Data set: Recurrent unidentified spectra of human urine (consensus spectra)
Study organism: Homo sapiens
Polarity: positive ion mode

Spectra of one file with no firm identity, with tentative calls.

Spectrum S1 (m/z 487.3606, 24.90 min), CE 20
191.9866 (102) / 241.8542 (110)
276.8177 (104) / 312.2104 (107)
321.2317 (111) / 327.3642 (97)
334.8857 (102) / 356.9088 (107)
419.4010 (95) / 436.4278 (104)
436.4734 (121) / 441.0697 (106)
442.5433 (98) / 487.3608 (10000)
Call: The ion is C25H52NaO7+. Another ion of the same compound would help confirm this.

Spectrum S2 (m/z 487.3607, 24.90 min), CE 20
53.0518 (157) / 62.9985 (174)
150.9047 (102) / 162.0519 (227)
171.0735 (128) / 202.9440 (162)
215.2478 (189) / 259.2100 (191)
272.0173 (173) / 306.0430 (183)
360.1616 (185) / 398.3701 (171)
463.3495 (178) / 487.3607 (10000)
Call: The ion is C25H52NaO7+. Another ion of the same compound would help confirm this.

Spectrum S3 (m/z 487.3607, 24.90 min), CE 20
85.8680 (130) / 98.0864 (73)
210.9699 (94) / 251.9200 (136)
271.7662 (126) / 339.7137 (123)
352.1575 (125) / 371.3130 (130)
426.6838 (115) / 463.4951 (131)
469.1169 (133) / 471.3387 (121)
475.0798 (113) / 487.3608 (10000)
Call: The ion is C25H52NaO7+. Another ion of the same compound would help confirm this.

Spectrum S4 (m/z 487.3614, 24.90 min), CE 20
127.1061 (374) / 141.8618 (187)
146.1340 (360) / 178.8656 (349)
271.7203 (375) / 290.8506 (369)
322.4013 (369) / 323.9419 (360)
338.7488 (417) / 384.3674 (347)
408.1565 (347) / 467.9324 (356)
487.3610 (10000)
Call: The ion is C25H52NaO7+. Another ion of the same compound would help confirm this.

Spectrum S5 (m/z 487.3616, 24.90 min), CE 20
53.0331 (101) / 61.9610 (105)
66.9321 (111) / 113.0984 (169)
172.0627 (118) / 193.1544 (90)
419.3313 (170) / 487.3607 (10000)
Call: The ion is C25H52NaO7+. Another ion of the same compound would help confirm this.

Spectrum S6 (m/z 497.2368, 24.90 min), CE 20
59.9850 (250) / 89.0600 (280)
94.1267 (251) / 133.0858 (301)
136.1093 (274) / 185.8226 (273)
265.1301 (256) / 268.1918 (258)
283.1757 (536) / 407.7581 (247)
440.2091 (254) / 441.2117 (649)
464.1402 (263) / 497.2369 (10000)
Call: Ion formula probably C25H37O10+. Possibly formed in the source.

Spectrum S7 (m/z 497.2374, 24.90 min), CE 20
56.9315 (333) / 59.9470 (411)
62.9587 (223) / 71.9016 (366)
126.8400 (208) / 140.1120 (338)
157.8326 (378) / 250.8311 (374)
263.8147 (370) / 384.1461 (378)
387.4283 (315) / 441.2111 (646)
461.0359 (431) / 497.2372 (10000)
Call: Ion formula probably C25H37O10+. Possibly formed in the source.

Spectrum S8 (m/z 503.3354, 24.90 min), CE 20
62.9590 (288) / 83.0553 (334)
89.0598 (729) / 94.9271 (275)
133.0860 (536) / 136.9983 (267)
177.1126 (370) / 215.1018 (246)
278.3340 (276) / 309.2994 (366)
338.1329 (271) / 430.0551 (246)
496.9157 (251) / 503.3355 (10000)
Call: The ion is C25H52KO7+. Another ion of the same compound would help confirm this.

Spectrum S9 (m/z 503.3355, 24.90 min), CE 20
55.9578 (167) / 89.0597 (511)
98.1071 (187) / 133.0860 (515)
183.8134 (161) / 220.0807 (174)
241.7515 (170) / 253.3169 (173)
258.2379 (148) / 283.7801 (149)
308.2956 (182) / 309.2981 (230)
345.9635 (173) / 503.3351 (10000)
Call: The ion is C25H52KO7+. Another ion of the same compound would help confirm this.

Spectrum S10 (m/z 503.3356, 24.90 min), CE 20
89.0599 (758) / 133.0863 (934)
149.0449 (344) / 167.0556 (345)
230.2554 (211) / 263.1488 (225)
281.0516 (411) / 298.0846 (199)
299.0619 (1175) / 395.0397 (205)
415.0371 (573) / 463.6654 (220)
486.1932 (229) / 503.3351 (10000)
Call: By mass alone: 149.0449 C5H9O5+, 133.0863 C6H13O3+, 89.0599 C4H9O2+. Often a marker: 133.0863 (polyethylene glycol unit), 89.0599 (polyethylene glycol unit); isomers are possible.

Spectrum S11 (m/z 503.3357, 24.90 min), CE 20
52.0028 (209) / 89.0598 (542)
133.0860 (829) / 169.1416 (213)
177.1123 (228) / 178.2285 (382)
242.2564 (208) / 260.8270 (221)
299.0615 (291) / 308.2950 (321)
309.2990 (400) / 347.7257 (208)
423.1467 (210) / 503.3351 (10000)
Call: The ion is C25H52KO7+. Another ion of the same compound would help confirm this.

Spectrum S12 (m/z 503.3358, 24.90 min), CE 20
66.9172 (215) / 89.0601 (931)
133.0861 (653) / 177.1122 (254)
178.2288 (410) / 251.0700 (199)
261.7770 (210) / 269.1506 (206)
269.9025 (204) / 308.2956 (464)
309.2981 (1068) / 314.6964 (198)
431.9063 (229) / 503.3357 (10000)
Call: The ion is C25H52KO7+. Another ion of the same compound would help confirm this.

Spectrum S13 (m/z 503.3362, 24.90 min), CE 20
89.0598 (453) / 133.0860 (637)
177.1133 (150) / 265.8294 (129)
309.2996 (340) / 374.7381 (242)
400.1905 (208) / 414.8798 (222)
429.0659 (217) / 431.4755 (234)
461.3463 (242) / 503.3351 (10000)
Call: Ion formula probably C25H52KO7+. Another ion of the same compound would help confirm this.

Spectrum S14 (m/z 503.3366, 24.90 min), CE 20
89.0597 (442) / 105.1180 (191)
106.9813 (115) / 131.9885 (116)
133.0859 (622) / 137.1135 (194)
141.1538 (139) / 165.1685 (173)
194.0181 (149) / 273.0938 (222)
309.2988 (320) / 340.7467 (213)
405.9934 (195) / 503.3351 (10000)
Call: Ion formula probably C25H52KO7+. Another ion of the same compound would help confirm this.

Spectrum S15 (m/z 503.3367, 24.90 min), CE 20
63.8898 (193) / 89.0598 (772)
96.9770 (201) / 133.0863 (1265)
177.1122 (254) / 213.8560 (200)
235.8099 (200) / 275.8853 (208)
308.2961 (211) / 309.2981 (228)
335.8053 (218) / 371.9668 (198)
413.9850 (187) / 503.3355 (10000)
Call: Ion formula probably C25H52KO7+. Another ion of the same compound would help confirm this.
